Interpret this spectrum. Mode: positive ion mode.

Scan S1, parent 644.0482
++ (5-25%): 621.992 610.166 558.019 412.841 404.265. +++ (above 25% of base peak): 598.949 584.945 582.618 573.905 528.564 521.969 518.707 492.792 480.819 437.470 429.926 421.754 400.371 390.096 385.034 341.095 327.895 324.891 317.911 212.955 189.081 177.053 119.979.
Reads as inorganic or metal-containing ion. Eluted at 1.8 min.

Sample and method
Species: Homo sapiens
Mass spectrometer: impact
Study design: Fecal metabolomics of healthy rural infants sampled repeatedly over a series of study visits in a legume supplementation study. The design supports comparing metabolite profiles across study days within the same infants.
Sample metadata: method: C18 reverse phase, ESI positive, Maxis Impact HD; extract: ethanol-water (9:1); time: day 24; material: feces; clinical group: healthy
Project: Malawi Legume Study
